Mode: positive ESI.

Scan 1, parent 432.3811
416.3585 , 14
415.3565 , 47 "C28H47O2+ loss of NH3"
275.2719 , 22 "C20H35+ loss of C8H15NO2"
142.0935 , 9
141.0908 , 100 "C8H13O2+"
137.1322 , 7 "C10H17+"
123.1164 , 15 "C9H15+"
123.0806 , 63 "C8H11O+"
109.1014 , 17 "C8H13+"
95.0868 , 40 "C7H11+"
Annotation: Likely formula C28H46O2 ([M+NH4]+, ion C28H50NO2+). It comes off at 16.6 min.

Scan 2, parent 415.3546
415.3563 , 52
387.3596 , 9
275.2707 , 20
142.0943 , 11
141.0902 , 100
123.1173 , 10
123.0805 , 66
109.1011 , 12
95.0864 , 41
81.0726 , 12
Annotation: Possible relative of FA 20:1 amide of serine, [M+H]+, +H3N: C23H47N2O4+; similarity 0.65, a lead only. Candidate ion formulas, none certain: C28H47O2+, score 0.64; C23H47N2O4+, score 0.33. If C28H47O2+: assigned ions: 387.3596 C27H47O+, 275.2707 C20H35+, 141.0902 C8H13O2+, 123.1173 C9H15+, 123.0805 C8H11O+, 109.1011 C8H13+, 95.0864 C7H11+. It comes off at 16.6 min.

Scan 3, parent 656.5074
468.3404 , 6
467.3367 , 20 "C27H47O6+ loss of C10H23NO2"
355.2103 , 4
337.2000 , 7 "C19H29O5+"
226.0782 , 13
225.0756 , 100 "C11H13O5+"
207.0639 , 3
197.0795 , 6 "C10H13O4+"
179.0694 , 5 "C10H11O3+"
151.0745 , 3
Annotation: Likely formula C37H66O8 ([M+NH4]+, ion C37H70NO8+). A better scan would help confirm this. It comes off at 16.6 min.

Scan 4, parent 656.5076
468.3399 , 6
467.3375 , 19 "C27H47O6+ loss of C10H23NO2"
355.2110 , 3
337.2000 , 6 "C19H29O5+"
226.0785 , 11
225.0762 , 100 "C11H13O5+"
207.0642 , 3
197.0802 , 5 "C10H13O4+"
179.0699 , 4
151.0746 , 2
Annotation: Likely formula C37H66O8 ([M+NH4]+, ion C37H70NO8+). A better scan would help confirm this. It comes off at 16.7 min.

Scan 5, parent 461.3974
443.3880 , 6 "C30H51O2+ loss of H2O"
415.3897 , 3
347.2936 , 4 "C23H39O2+ loss of C7H14O"
167.1059 , 23 "C10H15O2+"
150.0987 , 12
149.0958 , 100 "C10H13O+"
121.1012 , 18 "C9H13+"
108.0528 , 6
107.0497 , 60 "C7H7O+"
95.0868 , 3
Annotation: Likely formula C30H52O3 ([M+H]+, ion C30H53O3+). It comes off at 16.7 min.

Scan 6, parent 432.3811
416.3599 , 15
415.3560 , 49 "C28H47O2+ loss of NH3"
275.2715 , 27 "C20H35+ loss of C8H15NO2"
142.0936 , 10
141.0905 , 100 "C8H13O2+"
137.1334 , 8 "C10H17+"
123.1161 , 15 "C9H15+"
123.0803 , 76 "C8H11O+"
109.1014 , 19 "C8H13+"
95.0860 , 45 "C7H11+"
Annotation: Likely formula C28H46O2 ([M+NH4]+, ion C28H50NO2+). It comes off at 16.7 min.

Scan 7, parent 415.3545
415.3564 , 67 "C28H47O2+ (precursor)"
275.2700 , 30 "C20H35+ loss of C8H12O2"
191.1800 , 10 "C14H23+"
167.1052 , 11 "C10H15O2+"
149.1310 , 14 "C11H17+"
141.0915 , 100 "C8H13O2+"
123.0805 , 80 "C8H11O+"
109.1010 , 22 "C8H13+"
95.0873 , 71
81.0706 , 16 "C6H9+"
Annotation: Ion formula probably C28H47O2+. A better scan would help confirm this. It comes off at 16.7 min.

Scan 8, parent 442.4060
426.3831 , 46
425.3813 , 100 "C30H49O+ loss of NH3"
408.3708 , 13
407.3687 , 49 "C30H47+ loss of H2O + NH3"
299.2728 , 12 "C22H35+ loss of C8H17NO"
245.2254 , 7 "C18H29+ loss of C12H23NO"
231.2102 , 9 "C17H27+"
205.1942 , 6 "C15H25+"
177.1634 , 9 "C13H21+"
163.1478 , 11 "C12H19+"
Annotation: Ion formula probably C30H52NO+. This ion alone may not settle the call. It comes off at 16.7 min.

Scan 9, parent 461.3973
443.3879 , 6 "C30H51O2+ loss of H2O"
415.3926 , 4 "C29H51O+ loss of CH2O2"
347.2937 , 4 "C23H39O2+ loss of C7H14O"
167.1059 , 26 "C10H15O2+"
150.0987 , 11
149.0960 , 100 "C10H13O+"
121.1011 , 18 "C9H13+"
108.0526 , 5
107.0498 , 69 "C7H7O+"
95.0866 , 4
Annotation: Likely formula C30H52O3 ([M+H]+, ion C30H53O3+). It comes off at 16.7 min.

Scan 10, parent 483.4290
443.4094 , 4
442.4052 , 11 "C30H52NO+ loss of C2H3N"
426.3810 , 35
425.3776 , 100 "C30H49O+ loss of C2H6N2"
408.3688 , 6
407.3659 , 20 "C30H47+ loss of C2H8N2O"
299.2724 , 6 "C22H35+ loss of C10H20N2O"
231.2104 , 6 "C17H27+"
177.1632 , 6 "C13H21+"
163.1474 , 6 "C12H19+"
Annotation: Ion formula probably C32H55N2O+. It comes off at 16.7 min.

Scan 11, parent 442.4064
426.3831 , 48
425.3818 , 100 "C30H49O+ loss of NH3"
408.3709 , 14
407.3695 , 55 "C30H47+ loss of H2O + NH3"
299.2728 , 14 "C22H35+ loss of C8H17NO"
245.2257 , 8 "C18H29+ loss of C12H23NO"
231.2103 , 11 "C17H27+"
205.1944 , 7 "C15H25+"
177.1635 , 11 "C13H21+"
163.1480 , 12 "C12H19+"
Annotation: Ion formula probably C30H52NO+. This ion alone may not settle the call. It comes off at 16.7 min.

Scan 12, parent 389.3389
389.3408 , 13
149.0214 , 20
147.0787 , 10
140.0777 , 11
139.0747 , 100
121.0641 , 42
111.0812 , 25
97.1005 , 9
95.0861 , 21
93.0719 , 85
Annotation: By mass alone: 97.1005 C7H13+, 95.0861 C7H11+. It comes off at 16.8 min.

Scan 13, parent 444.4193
426.3805 , 33
425.3777 , 61
409.3826 , 50 "C30H49+ loss of H2O + NH3"
191.1789 , 100 "C14H23+"
163.1476 , 40 "C12H19+"
149.1322 , 47 "C11H17+"
137.1322 , 40 "C10H17+"
135.1169 , 66 "C10H15+"
109.1018 , 43 "C8H13+"
95.0866 , 37 "C7H11+"
Annotation: Likely formula C30H50O ([M+NH4]+, ion C30H54NO+). It comes off at 16.8 min.

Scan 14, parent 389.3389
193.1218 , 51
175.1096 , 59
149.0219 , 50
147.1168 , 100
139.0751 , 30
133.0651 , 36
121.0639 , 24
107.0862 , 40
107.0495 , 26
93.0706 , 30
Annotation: Candidate ion formulas, none certain: C26H45O2+, score 0.43; C21H45N2O4+, score 0.22. By mass alone: 107.0862 C8H11+, 93.0706 C7H9+. It comes off at 16.9 min.

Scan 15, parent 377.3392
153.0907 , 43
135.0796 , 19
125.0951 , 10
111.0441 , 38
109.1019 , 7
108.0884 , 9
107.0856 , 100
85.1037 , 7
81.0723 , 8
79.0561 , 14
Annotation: Candidate ion formulas, none certain: C25H45O2+, score 0.59. If C25H45O2+: fragments: 153.0907 C9H13O2+, 135.0796 C9H11O+, 125.0951 C8H13O+, 111.0441 C6H7O2+, 109.1019 C8H13+, 107.0856 C8H11+. It comes off at 16.9 min.

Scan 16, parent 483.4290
442.4016 , 10 "C30H52NO+ loss of C2H3N"
426.3808 , 29
425.3766 , 100 "C30H49O+ loss of C2H6N2"
408.3687 , 6
407.3662 , 26 "C30H47+ loss of C2H8N2O"
299.2711 , 7 "C22H35+ loss of C10H20N2O"
245.2250 , 6 "C18H29+"
231.2091 , 16 "C17H27+"
177.1629 , 15 "C13H21+"
163.1465 , 17 "C12H19+"
Annotation: Ion formula probably C32H55N2O+. It comes off at 16.9 min.

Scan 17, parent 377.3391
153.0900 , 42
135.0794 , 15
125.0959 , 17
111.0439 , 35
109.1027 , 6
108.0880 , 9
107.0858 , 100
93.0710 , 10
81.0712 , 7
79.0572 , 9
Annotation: Candidate ion formulas, none certain: C25H45O2+, score 0.71. If C25H45O2+: main product ions: 153.0900 C9H13O2+, 135.0794 C9H11O+, 125.0959 C8H13O+, 111.0439 C6H7O2+, 109.1027 C8H13+, 107.0858 C8H11+, 93.0710 C7H9+, 81.0712 C6H9+. It comes off at 16.9 min.

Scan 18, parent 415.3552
415.3567 , 72 "C28H47O2+ (precursor)"
387.3604 , 49 "C27H47O+ loss of CO"
167.1059 , 72 "C10H15O2+"
150.0991 , 13
149.0953 , 100 "C10H13O+"
121.1011 , 58 "C9H13+"
109.1014 , 18 "C8H13+"
107.0494 , 43 "C7H7O+"
95.0858 , 25 "C7H11+"
81.0710 , 15 "C6H9+"
Annotation: Ion formula probably C28H47O2+. It comes off at 16.9 min.

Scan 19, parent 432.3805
416.3586 , 11
415.3554 , 29 "C28H47O2+ loss of NH3"
387.3620 , 20 "C27H47O+ loss of CH3NO"
167.1058 , 57 "C10H15O2+"
149.0954 , 100 "C10H13O+"
139.0745 , 12 "C8H11O2+"
121.1011 , 39 "C9H13+"
109.1013 , 13 "C8H13+"
107.0490 , 34 "C7H7O+"
95.0869 , 14 "C7H11+"
Annotation: Ion formula probably C28H50NO2+. A better scan would help confirm this. It comes off at 17.0 min.

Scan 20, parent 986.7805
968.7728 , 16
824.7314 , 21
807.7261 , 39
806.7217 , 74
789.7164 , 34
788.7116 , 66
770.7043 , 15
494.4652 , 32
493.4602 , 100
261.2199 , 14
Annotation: Neutral losses: H2O to 968.7728, C6H10O5 to 824.7314, C6H12O6 to 806.7217. It comes off at 17.0 min.

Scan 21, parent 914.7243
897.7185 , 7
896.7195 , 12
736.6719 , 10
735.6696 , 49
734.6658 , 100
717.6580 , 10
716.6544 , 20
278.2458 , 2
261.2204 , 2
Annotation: Neutral losses: H2O to 896.7195, C6H12O6 to 734.6658. It comes off at 17.0 min.

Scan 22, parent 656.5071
468.3396 , 16
467.3365 , 56 "C27H47O6+ loss of C10H23NO2"
356.2126 , 8
355.2101 , 46 "C19H31O6+"
338.2031 , 13
337.2000 , 56 "C19H29O5+"
243.0842 , 34 "C11H15O6+"
226.0771 , 13
225.0749 , 100 "C11H13O5+"
207.0635 , 34 "C11H11O4+"
Annotation: Likely formula C37H66O8 ([M+NH4]+, ion C37H70NO8+). It comes off at 17.0 min.

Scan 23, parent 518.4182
503.4009 , 3
502.3978 , 18
501.3922 , 47 "C32H53O4+ loss of NH3"
196.0669 , 11
195.0644 , 100 "C10H11O4+"
179.0697 , 3
178.0569 , 11
177.0537 , 94 "C10H9O3+"
145.0284 , 3
137.0592 , 6 "C8H9O2+"
Annotation: Likely formula C32H52O4 ([M+NH4]+, ion C32H56NO4+). Likely class: Cinnamic acids and derivatives. It comes off at 17.0 min.
Chance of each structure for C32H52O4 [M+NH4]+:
- CCCCCCCCC=CCCCCCCCCCCCCOC(=O)C=Cc1ccc(O)c(OC)c1 (in silico), p=17%
- none of these, p=83%

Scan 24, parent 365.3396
170.1242 , 4
169.1217 , 31 "C10H17O2+ loss of C14H28"
151.1114 , 3
142.0938 , 11
141.0911 , 100 "C8H13O2+"
123.1167 , 5 "C9H15+"
123.0803 , 19 "C8H11O+"
95.0866 , 35 "C7H11+"
85.1031 , 3
81.0714 , 3
Annotation: Likely formula C24H44O2 ([M+H]+, ion C24H45O2+). It comes off at 17.1 min.

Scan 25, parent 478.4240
443.3867 , 8 "C30H51O2+ loss of H2O + NH3"
166.0936 , 11
165.0903 , 100 "C10H13O2+"
148.0832 , 5
147.0798 , 46 "C10H11O+"
123.0441 , 7 "C7H7O2+"
119.0854 , 8 "C9H11+"
109.0651 , 52 "C7H9O+"
107.0858 , 7 "C8H11+"
107.0491 , 6 "C7H7O+"
Annotation: Ion formula probably C30H56NO3+. It comes off at 17.1 min.

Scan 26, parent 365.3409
169.1211 , 2
142.0940 , 8
141.0918 , 100 "C8H13O2+"
123.0808 , 13 "C8H11O+"
95.0870 , 26 "C7H11+"
Annotation: Likely formula C24H44O2 ([M+H]+, ion C24H45O2+). It comes off at 17.1 min.

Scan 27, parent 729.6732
366.3439 , 10
365.3411 , 37 "C24H45O2+"
142.0939 , 9
141.0914 , 100 "C8H13O2+"
123.0802 , 4 "C8H11O+"
95.0866 , 7 "C7H11+"
Annotation: Ion formula probably C48H89O4+. It comes off at 17.1 min.

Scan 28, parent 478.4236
443.3868 , 7 "C30H51O2+ loss of H2O + NH3"
183.1008 , 5 "C10H15O3+"
166.0937 , 10
165.0900 , 100 "C10H13O2+"
147.0802 , 44 "C10H11O+"
137.0957 , 5 "C9H13O+"
123.0440 , 6 "C7H7O2+"
119.0854 , 9 "C9H11+"
109.0650 , 47 "C7H9O+"
107.0861 , 7 "C8H11+"
Annotation: Ion formula probably C30H56NO3+. It comes off at 17.1 min.

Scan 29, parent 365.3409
365.3402 , 2 "C24H45O2+ (precursor)"
142.0936 , 9
141.0916 , 100 "C8H13O2+"
123.0805 , 13 "C8H11O+"
96.0896 , 2
95.0869 , 26 "C7H11+"
Annotation: Likely formula C24H44O2 ([M+H]+, ion C24H45O2+). It comes off at 17.1 min.

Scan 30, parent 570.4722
423.3107 , 4
312.1879 , 3
311.1852 , 20 "C17H27O5+"
200.0629 , 9
199.0613 , 100 "C9H11O5+"
182.0523 , 7
181.0503 , 91 "C9H9O4+"
153.0543 , 3
113.1327 , 3
109.0655 , 7 "C7H9O+"
Annotation: Likely formula C33H60O6 ([M+NH4]+, ion C33H64NO6+). It comes off at 17.1 min.
Chance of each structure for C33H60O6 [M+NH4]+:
- tris(2-ethylhexyl) cyclohexane-1,2,4-tricarboxylate, CCCCC(CC)COC(=O)C1CCC(C(=O)OCC(CC)CCCC)C(C(=O)OCC(CC)CCCC)C1, p=16%
- tris(2-ethylhexyl) cyclohexane-1,2,3-tricarboxylate, CCCCC(CC)COC(=O)C1CCCC(C(=O)OCC(CC)CCCC)C1C(=O)OCC(CC)CCCC, p=10%
- tris(2-ethylhexyl) cyclohexane-1,3,5-tricarboxylate, CCCCC(CC)COC(=O)C1CC(C(=O)OCC(CC)CCCC)CC(C(=O)OCC(CC)CCCC)C1, p=7%
- trioctyl cyclohexane-1,3,5-tricarboxylate, CCCCCCCCOC(=O)C1CC(C(=O)OCCCCCCCC)CC(C(=O)OCCCCCCCC)C1, p=5%
- tris(6-methylheptyl) cyclohexane-1,3,5-tricarboxylate, CC(C)CCCCCOC(=O)C1CC(C(=O)OCCCCCC(C)C)CC(C(=O)OCCCCCC(C)C)C1, p=4%
- none of these, p=58%

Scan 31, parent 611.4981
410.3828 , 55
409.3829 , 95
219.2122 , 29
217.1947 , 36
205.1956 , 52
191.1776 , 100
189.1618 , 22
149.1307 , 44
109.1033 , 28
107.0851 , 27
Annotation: Unknown. It comes off at 17.2 min.

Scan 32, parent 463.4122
463.4140 , 7 "C30H55O3+ (precursor)"
169.1213 , 35 "C10H17O2+"
153.0917 , 6 "C9H13O2+"
152.1140 , 11
151.1115 , 100 "C10H15O+"
133.1019 , 5 "C10H13+"
123.1167 , 8 "C9H15+"
123.0806 , 11 "C8H11O+"
109.1027 , 6 "C8H13+"
95.0864 , 8 "C7H11+"
Annotation: Ion formula probably C30H55O3+. It comes off at 17.2 min.

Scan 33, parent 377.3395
377.3399 , 13 "C25H45O2+ (precursor)"
168.1091 , 12
167.1062 , 100 "C10H15O2+"
149.0959 , 59 "C10H13O+"
131.0848 , 12 "C10H11+"
125.0595 , 16 "C7H9O2+"
121.1015 , 88 "C9H13+"
111.0444 , 16 "C6H7O2+"
107.0495 , 19 "C7H7O+"
93.0709 , 17 "C7H9+"
Annotation: Ion formula probably C25H45O2+. It comes off at 17.2 min.

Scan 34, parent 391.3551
391.3547 , 4 "C26H47O2+ (precursor)"
169.1217 , 4
149.0221 , 4
142.0936 , 10
141.0910 , 100 "C8H13O2+"
123.0805 , 25 "C8H11O+"
111.1170 , 5 "C8H15+"
97.1023 , 9 "C7H13+"
95.0865 , 28 "C7H11+"
83.0873 , 4
Annotation: Ion formula probably C26H47O2+. This ion alone may not settle the call. It comes off at 17.2 min.

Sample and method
Organism or sample type: Euphorbia milii
Instrument: Maxis II q-TOF
Preparation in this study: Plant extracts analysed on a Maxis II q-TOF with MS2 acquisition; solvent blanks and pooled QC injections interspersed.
Sample: material: stem
Study: Various plant parts
Tags: Euphorbia, LC-MS
